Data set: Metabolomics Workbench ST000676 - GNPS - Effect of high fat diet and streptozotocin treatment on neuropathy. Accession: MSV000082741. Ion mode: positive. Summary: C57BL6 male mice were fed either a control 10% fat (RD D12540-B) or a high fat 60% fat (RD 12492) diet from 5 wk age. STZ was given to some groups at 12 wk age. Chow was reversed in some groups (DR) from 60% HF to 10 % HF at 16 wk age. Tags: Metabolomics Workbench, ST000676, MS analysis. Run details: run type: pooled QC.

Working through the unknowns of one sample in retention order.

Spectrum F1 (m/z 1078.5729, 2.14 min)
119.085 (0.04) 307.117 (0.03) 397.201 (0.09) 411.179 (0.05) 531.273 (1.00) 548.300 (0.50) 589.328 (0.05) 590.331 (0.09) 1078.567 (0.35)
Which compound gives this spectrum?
Ion formula probably C66H80NO12+. Another ion of the same compound would help confirm this. Some main peaks are unassigned, so the spectrum may be mixed.

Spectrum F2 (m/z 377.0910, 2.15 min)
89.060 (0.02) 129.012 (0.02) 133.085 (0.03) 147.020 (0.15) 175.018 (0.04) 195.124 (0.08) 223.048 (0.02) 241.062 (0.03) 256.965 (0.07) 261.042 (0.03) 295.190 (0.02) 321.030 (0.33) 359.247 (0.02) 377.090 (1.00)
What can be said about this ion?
Likely iron adduct ion: FeC17H23NO5+. Estimated probability 0.82.

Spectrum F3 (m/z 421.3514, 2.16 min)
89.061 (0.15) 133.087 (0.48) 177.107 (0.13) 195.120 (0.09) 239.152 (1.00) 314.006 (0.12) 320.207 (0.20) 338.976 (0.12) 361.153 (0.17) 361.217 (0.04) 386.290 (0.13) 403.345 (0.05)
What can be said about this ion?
Ion formula probably C23H49O6+. A better scan would help confirm this.

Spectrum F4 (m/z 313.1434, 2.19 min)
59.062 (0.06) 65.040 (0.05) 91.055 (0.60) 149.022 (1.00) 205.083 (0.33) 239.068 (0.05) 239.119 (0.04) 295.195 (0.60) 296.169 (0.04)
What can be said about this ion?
Ion formula C19H21O4+; adduct and structure open. A better scan would help confirm this.

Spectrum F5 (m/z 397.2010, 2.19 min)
107.085 (0.04)[C8H11+] 119.085 (0.53)[C9H11+] 135.079 (0.05) 196.122 (0.03) 198.135 (0.05) 207.102 (0.03)[C12H15O3+ (C12H14O2 lost)] 263.129 (0.10)[C15H19O4+ (C9H10O lost)] 295.195 (0.08) 296.194 (0.25) 356.188 (0.03) 356.212 (0.07) 380.333 (0.05) 380.355 (0.03) 397.200 (1.00)[C24H29O5+ (precursor)]
What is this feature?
Likely formula C24H28O5 ([M+H]+, ion C24H29O5+). A better scan would help confirm this. Estimated probability 0.81.
Possible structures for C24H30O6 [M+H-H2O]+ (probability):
  0.17 Dimethyldibenzylidene sorbitol, Cc1ccc(C2OC3COC(c4ccc(C)c(C)c4)OC3C(C(O)CO)O2)cc1C
  0.04 Cc1ccc(C)c(C2OC3COC(c4cc(C)ccc4C)OC3C(C(O)CO)O2)c1
  0.79 something else

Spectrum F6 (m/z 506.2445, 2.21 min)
147.020 (0.10)[C5H8O3P+] 321.029 (0.38)[C11H15O7P2+ (C12H27N lost)] 377.091 (1.00)[C15H23O7P2+ (C8H19N lost)] 433.154 (0.68)[C19H31O7P2+ (C4H11N lost)] 489.215 (0.83)[C23H39O7P2+ (NH3 lost)] 506.242 (0.27)[C23H42NO7P2+ (precursor)]
Best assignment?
Likely formula C23H38O7P2 ([M+NH4]+, ion C23H42NO7P2+). Estimated probability 0.81.
Possible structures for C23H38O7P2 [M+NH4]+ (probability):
  0.18 CC(C)(C)c1cc(C(C)(C)C)c(OP2OCC3(CO2)COP(=O)(O)OC3)c(C(C)(C)C)c1 (in silico)
  0.82 something else

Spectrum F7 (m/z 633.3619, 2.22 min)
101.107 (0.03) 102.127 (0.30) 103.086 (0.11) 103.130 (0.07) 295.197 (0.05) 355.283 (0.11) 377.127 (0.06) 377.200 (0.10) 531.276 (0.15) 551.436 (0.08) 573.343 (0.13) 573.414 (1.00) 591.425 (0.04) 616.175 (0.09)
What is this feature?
Losses from the precursor: C2H4O2 to 573.343. Small ions: 103.086 C4H11N2O+, 102.127 C6H16N+. No formula scored well. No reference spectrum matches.

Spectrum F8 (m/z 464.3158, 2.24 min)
88.112 (0.04)[C5H14N+] 171.138 (0.13)[C10H19O2+] 173.024 (0.01) 223.170 (0.02)[C14H23O2+] 292.298 (0.18)[C20H38N+ (C3H9O6P lost)] 310.310 (0.13)[C20H40NO+ (C3H7O5P lost)] 390.274 (0.02) 401.344 (0.04) 411.329 (0.03) 429.337 (0.06) 446.302 (0.11)[C23H45NO5P+ (H2O lost)] 446.367 (0.02) 447.347 (0.08) 464.313 (1.00)[C23H47NO6P+ (precursor)]
What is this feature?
Likely the lipid LPE O-18:2 (C23H46NO6P, [M+H]+). Estimated probability 0.84.

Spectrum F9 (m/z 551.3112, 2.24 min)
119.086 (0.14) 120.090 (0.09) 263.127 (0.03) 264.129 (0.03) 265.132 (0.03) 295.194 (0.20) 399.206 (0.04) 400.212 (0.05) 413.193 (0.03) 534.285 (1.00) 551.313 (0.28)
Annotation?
Losses from the precursor: NH3 to 534.285. Small ions: 119.086 C9H11+. No formula scored well. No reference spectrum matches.

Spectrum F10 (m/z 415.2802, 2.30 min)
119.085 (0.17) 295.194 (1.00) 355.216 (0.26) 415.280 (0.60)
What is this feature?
Small ions: 119.085 C9H11+. Candidate ion formulas, none certain: C21H39N2O6+, score 0.44. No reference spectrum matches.

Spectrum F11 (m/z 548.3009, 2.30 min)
119.085 (0.36)[C9H11+] 133.064 (0.08)[C9H9O+] 263.127 (0.13)[C15H19O4+] 307.117 (0.05)[C16H19O6+] 397.201 (0.15)[C24H29O5+ (C9H13NO lost)] 411.180 (0.08)[C24H27O6+ (C9H15N lost)] 488.279 (0.07)[C31H38NO4+ (C2H4O2 lost)] 489.287 (0.29)[C31H39NO4+•] 531.275 (1.00)[C33H39O6+ (NH3 lost)]
What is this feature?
Ion formula probably C33H42NO6+. A better scan would help confirm this. Estimated probability 0.87.

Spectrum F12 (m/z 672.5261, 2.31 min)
89.060 (0.02)[C4H9O2+] 133.086 (0.05)[C6H13O3+] 177.111 (0.03)[C8H17O4+] 221.138 (0.01)[C10H21O5+] 371.224 (0.01) 415.256 (0.01)[C18H39O10+] 459.282 (0.26)[C20H43O11+] 489.355 (0.07) 613.347 (0.10) 655.499 (0.03)[C34H71O11+ (NH3 lost)] 672.526 (1.00)[C34H74NO11+ (precursor)]
What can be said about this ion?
Likely formula C34H70O11 ([M+NH4]+, ion C34H74NO11+). Class: Organooxygen compounds. Estimated probability 0.85.
Possible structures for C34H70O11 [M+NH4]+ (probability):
  0.35 CCCCCCCCCCCCCCOCCOCCOCCOCCOCCOCCOCCOCCOCCOCCO
  0.05 CCCCCCCCCCCCC(C)OCCOCCOCCOCCOCCOCCOCCOCCOCCOCCO (in silico)
  0.60 something else

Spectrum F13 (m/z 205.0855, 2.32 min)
121.029 (0.11) 145.006 (0.11) 149.023 (1.00)[C8H5O3+ (C4H8 lost)] 188.095 (0.03)
Best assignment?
Tentatively Monobutyl phthalate, CCCCOC(=O)c1ccccc1C(=O)O or a related isomer (C12H14O4, [M+H-H2O]+). A better scan would help confirm this. Estimated probability 0.59.
Possible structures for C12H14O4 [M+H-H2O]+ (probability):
  0.46 Monobutyl phthalate, CCCCOC(=O)c1ccccc1C(=O)O
  0.54 something else

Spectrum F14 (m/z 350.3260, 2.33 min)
89.060 (0.23) 133.086 (0.08) 151.096 (1.00)[C6H15O4+ (C13H29N lost)] 333.299 (0.45)[C19H41O4+ (NH3 lost)] 350.325 (0.39)[C19H44NO4+ (precursor)]
What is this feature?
Tentatively 2-[2-(2-tridecoxyethoxy)ethoxy]ethanol, CCCCCCCCCCCCCOCCOCCOCCO or a related isomer (C19H40O4, [M+NH4]+). Estimated probability 0.51.
Possible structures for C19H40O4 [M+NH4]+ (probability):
  0.51 2-[2-(2-tridecoxyethoxy)ethoxy]ethanol, CCCCCCCCCCCCCOCCOCCOCCO
  0.49 something else

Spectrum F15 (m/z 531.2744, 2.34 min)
104.107 (0.01) 119.085 (0.34)[C9H11+] 133.064 (0.07)[C9H9O+] 235.149 (0.02)[C18H19+] 243.102 (0.01)[C15H15O3+] 263.128 (0.05)[C15H19O4+] 279.119 (0.02) 307.117 (0.04)[C16H19O6+] 342.306 (0.01) 397.201 (0.07)[C24H29O5+ (C9H10O lost)] 411.183 (0.08) 471.315 (0.03) 472.310 (0.16) 531.276 (1.00)[C33H39O6+ (precursor)]
What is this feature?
Ion formula probably C33H39O6+. Another ion of the same compound would help confirm this. Estimated probability 0.67.

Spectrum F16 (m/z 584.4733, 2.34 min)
89.060 (0.03)[C4H9O2+] 133.086 (0.08)[C6H13O3+] 177.112 (0.05)[C8H17O4+] 184.073 (0.01) 221.138 (0.01) 327.203 (0.02)[C14H31O8+] 371.229 (0.36)[C16H35O9+] 525.375 (0.03) 526.378 (0.19) 554.341 (0.01) 567.450 (0.05)[C30H63O9+ (NH3 lost)] 584.474 (1.00)[C30H66NO9+ (precursor)]
Best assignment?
Tentatively CCCCCCCCCCCCCCOCCOCCOCCOCCOCCOCCOCCOCCO or a related isomer (C30H62O9, [M+NH4]+). Estimated probability 0.51.
Possible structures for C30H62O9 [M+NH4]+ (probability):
  0.39 CCCCCCCCCCCCCCOCCOCCOCCOCCOCCOCCOCCOCCO
  0.05 CCCCCCCCCCCCC(C)OCCOCCOCCOCCOCCOCCOCCOCCO (in silico)
  0.56 something else

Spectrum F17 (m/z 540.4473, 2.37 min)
89.061 (0.05) 133.086 (0.10) 177.112 (0.05) 221.138 (0.02) 239.151 (0.01) 283.176 (0.02) 327.203 (0.45)[C14H31O8+] 505.425 (0.01) 523.424 (0.10)[C28H59O8+ (NH3 lost)] 540.449 (1.00)[C28H62NO8+ (precursor)]
Which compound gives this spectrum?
Likely formula C28H58O8 ([M+NH4]+, ion C28H62NO8+). Estimated probability 0.87.
Possible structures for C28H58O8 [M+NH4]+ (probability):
  0.26 CCCCCCCCCCCCCCOCCOCCOCCOCCOCCOCCOCCO
  0.06 CCCCCCCCCCCCC(C)OCCOCCOCCOCCOCCOCCOCCO (in silico)
  0.68 something else

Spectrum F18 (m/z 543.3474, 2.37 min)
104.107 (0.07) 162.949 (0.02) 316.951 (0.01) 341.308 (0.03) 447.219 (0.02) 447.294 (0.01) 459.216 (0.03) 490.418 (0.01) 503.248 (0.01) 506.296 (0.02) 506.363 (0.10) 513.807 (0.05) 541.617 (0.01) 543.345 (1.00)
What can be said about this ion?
Small ions: 104.107 C5H14NO+. No formula scored well. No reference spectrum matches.

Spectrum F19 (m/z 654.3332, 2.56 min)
337.024 (0.03) 393.087 (0.04)[C15H23O8P2+] 525.180 (0.11)[C25H35O8P2+ (C8H19N lost)] 581.243 (0.30)[C29H43O8P2+ (C4H11N lost)] 637.305 (1.00)[C33H51O8P2+ (NH3 lost)] 654.332 (0.13)[C33H54NO8P2+ (precursor)]
What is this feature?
Tentatively CC(C)(C)c1ccc(OP2(=O)OCC3(CO2)COP(=O)(Oc2ccc(C(C)(C)C)cc2C(C)(C)C)OC3)c(C(C)(C)C)c1 (C33H50O8P2, [M+NH4]+). Estimated probability 0.63.
Possible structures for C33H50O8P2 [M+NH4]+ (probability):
  0.63 CC(C)(C)c1ccc(OP2(=O)OCC3(CO2)COP(=O)(Oc2ccc(C(C)(C)C)cc2C(C)(C)C)OC3)c(C(C)(C)C)c1
  0.37 something else

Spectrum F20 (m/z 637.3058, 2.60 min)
337.023 (0.07)[C11H15O8P2+] 393.086 (0.07)[C15H23O8P2+] 469.118 (0.04)[C21H27O8P2+ (C12H24 lost)] 525.181 (0.22)[C25H35O8P2+ (C8H16 lost)] 581.242 (0.67)[C29H43O8P2+ (C4H8 lost)] 637.305 (1.00)[C33H51O8P2+ (precursor)]
What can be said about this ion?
Ion formula probably C33H51O8P2+. Another ion of the same compound would help confirm this. Estimated probability 0.75.

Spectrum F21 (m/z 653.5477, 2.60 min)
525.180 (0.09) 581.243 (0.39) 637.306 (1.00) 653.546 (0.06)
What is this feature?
Ion formula C38H73N2O6+; adduct and structure open. Another ion of the same compound would help confirm this. Some main peaks are unassigned, so the spectrum may be mixed.

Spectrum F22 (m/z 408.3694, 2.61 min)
89.060 (0.14) 133.085 (0.17) 151.095 (0.04) 177.112 (0.05) 195.122 (1.00)[C8H19O5+] 391.342 (0.69)[C22H47O5+ (NH3 lost)] 408.370 (0.50)[C22H50NO5+ (precursor)]
Which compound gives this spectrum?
Tentatively 2-[2-[2-(2-tetradecoxyethoxy)ethoxy]ethoxy]ethanol, CCCCCCCCCCCCCCOCCOCCOCCOCCO or a related isomer (C22H46O5, [M+NH4]+). Class: Organooxygen compounds. Estimated probability 0.51.
Possible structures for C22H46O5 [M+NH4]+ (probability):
  0.51 2-[2-[2-(2-tetradecoxyethoxy)ethoxy]ethoxy]ethanol, CCCCCCCCCCCCCCOCCOCCOCCOCCO
  0.49 something else

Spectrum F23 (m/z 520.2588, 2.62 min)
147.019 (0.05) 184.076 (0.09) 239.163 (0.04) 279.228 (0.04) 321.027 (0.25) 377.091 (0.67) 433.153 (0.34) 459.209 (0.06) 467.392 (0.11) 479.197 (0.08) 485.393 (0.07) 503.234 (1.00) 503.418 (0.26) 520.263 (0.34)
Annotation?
Losses from the precursor: NH3 to 503.234. No formula scored well. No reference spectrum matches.

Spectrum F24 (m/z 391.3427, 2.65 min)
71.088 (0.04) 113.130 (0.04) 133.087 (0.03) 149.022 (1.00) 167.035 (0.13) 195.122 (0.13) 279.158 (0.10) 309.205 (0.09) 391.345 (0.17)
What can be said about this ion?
Ion formula C22H47O5+; adduct and structure open. Another ion of the same compound would help confirm this.

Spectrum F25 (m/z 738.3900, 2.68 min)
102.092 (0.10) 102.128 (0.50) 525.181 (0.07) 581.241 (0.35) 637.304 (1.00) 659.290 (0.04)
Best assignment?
Small ions: 102.128 C6H16N+, 102.092 C5H12NO+. No formula scored well. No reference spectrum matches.

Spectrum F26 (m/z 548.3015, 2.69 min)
119.085 (0.36)[C9H11+] 133.065 (0.08)[C9H9O+] 263.128 (0.13)[C15H19O4+] 307.119 (0.05)[C16H19O6+] 397.203 (0.15)[C24H29O5+ (C9H13NO lost)] 411.180 (0.08)[C24H27O6+ (C9H15N lost)] 531.275 (1.00)[C33H39O6+ (NH3 lost)] 548.302 (0.10)[C33H42NO6+ (precursor)]
What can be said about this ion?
Likely formula C33H38O6 ([M+NH4]+, ion C33H42NO6+). Estimated probability 0.90.

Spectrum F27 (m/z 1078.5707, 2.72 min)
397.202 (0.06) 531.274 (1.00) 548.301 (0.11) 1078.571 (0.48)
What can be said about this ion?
Ion formula probably C66H80NO12+. Another ion of the same compound would help confirm this. Some main peaks are unassigned, so the spectrum may be mixed.

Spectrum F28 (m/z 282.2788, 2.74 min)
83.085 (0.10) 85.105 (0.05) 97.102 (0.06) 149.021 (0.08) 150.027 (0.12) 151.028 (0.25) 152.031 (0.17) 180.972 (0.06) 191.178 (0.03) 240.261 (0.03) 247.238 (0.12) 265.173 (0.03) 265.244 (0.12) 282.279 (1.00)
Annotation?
Ion formula C18H36NO+; adduct and structure open. A better scan would help confirm this.

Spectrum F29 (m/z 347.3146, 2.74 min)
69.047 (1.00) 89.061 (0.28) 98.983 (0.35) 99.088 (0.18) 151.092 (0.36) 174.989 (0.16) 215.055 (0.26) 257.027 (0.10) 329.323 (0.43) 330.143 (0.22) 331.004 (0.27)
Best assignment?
Ion formula C20H43O4+; adduct and structure open. A better scan would help confirm this.
